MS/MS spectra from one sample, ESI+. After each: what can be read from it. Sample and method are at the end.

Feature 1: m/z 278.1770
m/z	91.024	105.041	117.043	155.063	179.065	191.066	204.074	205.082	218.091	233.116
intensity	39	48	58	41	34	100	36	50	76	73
Unknown. Eluted at 3.8 min.

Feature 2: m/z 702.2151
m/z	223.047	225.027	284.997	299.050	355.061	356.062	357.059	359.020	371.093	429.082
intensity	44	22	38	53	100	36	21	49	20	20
Ranked ion formulas (unconfirmed): C32H36N3O15+ 0.10. Eluted at 6.9 min.

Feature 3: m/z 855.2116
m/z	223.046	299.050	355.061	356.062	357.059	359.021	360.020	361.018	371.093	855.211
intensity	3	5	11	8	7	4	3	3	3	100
Best ion formula, uncertain: C42H40NaO18+. A better scan would help confirm this. Eluted at 7.6 min.

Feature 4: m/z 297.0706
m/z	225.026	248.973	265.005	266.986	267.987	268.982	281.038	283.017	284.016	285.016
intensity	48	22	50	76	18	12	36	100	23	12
Likely metal adduct ion. Eluted at 5.8 min.

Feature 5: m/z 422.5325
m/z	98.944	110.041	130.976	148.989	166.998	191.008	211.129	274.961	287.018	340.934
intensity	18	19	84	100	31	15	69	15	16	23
Likely inorganic or metal-containing ion. Eluted at 1.1 min.

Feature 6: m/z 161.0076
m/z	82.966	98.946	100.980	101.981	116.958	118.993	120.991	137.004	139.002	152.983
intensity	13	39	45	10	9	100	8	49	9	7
Likely inorganic or metal-containing ion. A better scan would help confirm this. Eluted at 0.2 min.

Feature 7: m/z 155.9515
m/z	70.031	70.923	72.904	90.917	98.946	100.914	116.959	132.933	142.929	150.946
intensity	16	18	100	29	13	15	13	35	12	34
Likely inorganic or metal-containing ion. Eluted at 10.0 min.

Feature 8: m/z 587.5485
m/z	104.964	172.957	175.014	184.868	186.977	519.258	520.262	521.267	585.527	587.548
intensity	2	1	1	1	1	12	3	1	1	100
Likely inorganic or metal-containing ion. A better scan would help confirm this. Eluted at 7.3 min.

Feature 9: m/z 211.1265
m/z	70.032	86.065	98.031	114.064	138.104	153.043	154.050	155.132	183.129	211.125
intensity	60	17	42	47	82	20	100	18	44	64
No annotation. Eluted at 1.3 min.

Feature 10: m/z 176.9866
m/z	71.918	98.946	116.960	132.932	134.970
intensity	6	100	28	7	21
Likely inorganic or metal-containing ion. Eluted at 0.4 min.

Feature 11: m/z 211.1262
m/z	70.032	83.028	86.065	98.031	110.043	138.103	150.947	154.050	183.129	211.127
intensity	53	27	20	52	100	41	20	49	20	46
No confident match or formula. Eluted at 9.7 min.

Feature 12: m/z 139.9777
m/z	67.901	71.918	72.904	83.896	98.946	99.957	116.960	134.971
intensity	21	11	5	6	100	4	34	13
Likely inorganic or metal-containing ion. Eluted at 9.6 min.

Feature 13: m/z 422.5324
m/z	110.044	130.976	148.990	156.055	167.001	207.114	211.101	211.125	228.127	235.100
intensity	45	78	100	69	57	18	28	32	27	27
Likely inorganic or metal-containing ion. A better scan would help confirm this. Eluted at 10.0 min.

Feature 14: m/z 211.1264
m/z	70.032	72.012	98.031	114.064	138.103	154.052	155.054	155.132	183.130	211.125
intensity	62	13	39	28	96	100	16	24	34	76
Mass differences fit CO to 183.130. Eluted at 0.6 min.

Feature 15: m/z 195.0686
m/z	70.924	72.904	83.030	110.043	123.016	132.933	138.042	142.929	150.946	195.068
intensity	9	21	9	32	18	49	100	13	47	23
Likely inorganic or metal-containing ion. Eluted at 9.7 min.

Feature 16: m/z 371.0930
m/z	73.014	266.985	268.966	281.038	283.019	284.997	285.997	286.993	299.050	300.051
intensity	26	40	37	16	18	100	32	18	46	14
Reads as iron adduct ion (FeC14H23N2O6+). A better scan would help confirm this. Eluted at 6.2 min.

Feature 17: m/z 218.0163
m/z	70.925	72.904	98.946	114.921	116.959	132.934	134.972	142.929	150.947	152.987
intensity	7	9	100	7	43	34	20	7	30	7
Likely inorganic or metal-containing ion. Eluted at 0.8 min.

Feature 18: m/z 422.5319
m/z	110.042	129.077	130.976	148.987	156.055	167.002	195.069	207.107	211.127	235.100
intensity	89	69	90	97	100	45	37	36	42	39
Likely inorganic or metal-containing ion. A better scan would help confirm this. Eluted at 3.6 min.

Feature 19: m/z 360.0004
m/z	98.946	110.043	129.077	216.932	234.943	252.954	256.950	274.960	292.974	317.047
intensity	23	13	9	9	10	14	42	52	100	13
Likely inorganic or metal-containing ion. A better scan would help confirm this. Eluted at 9.7 min.

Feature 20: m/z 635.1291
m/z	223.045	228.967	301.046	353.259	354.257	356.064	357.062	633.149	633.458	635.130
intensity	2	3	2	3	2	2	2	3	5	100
Likely inorganic or metal-containing ion. A better scan would help confirm this. Eluted at 6.0 min.

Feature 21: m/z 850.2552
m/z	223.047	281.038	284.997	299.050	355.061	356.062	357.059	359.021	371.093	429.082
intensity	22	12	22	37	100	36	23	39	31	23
Best ion formula, uncertain: C42H44NO18+. This ion alone may not settle the call. Eluted at 7.6 min.

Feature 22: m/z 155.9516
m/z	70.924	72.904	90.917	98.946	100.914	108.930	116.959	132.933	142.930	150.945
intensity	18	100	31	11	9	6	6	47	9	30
Likely inorganic or metal-containing ion. Eluted at 9.5 min.

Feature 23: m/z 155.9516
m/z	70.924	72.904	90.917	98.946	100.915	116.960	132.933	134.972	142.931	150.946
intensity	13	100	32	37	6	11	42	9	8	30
Likely inorganic or metal-containing ion. Eluted at 0.2 min.

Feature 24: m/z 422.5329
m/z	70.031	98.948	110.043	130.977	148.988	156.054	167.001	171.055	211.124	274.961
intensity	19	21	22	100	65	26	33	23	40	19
Likely inorganic or metal-containing ion. A better scan would help confirm this. Eluted at 2.3 min.

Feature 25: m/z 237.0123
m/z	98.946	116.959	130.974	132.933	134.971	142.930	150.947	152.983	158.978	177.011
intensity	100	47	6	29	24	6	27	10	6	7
Likely inorganic or metal-containing ion. Eluted at 2.0 min.

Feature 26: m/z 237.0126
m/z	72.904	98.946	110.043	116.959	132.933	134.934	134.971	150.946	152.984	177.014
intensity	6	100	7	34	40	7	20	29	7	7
Likely inorganic or metal-containing ion. Eluted at 0.3 min.

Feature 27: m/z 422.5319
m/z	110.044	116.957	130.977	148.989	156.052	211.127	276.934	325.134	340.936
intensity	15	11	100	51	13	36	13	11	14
Likely inorganic or metal-containing ion. Eluted at 0.5 min.

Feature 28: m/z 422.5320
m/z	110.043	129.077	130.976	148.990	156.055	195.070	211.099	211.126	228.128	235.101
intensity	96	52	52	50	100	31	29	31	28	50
Likely inorganic or metal-containing ion. A better scan would help confirm this. Eluted at 3.0 min.

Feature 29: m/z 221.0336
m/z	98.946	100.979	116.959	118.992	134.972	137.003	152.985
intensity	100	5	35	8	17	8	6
Likely inorganic or metal-containing ion. Eluted at 0.3 min.

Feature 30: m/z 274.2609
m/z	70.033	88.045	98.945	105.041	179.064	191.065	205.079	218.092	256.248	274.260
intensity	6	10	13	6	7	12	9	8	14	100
No annotation. Eluted at 4.2 min.

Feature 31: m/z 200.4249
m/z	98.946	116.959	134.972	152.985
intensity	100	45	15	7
Likely inorganic or metal-containing ion. Eluted at 3.7 min.

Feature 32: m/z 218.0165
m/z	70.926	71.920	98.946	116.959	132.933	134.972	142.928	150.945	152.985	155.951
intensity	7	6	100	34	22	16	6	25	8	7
Likely inorganic or metal-containing ion. Eluted at 1.6 min.

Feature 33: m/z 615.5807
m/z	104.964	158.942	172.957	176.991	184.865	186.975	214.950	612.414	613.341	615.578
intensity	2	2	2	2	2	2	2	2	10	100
Likely inorganic or metal-containing ion. A better scan would help confirm this. Eluted at 9.1 min.

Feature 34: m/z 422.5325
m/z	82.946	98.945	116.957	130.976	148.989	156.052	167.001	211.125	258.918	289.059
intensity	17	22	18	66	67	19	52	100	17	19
Likely inorganic or metal-containing ion. Eluted at 1.8 min.

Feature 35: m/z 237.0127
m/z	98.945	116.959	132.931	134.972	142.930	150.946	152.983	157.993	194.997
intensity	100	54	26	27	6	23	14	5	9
Likely inorganic or metal-containing ion. Eluted at 1.3 min.

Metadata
MS platform: impact HD
Run type: blank
Title: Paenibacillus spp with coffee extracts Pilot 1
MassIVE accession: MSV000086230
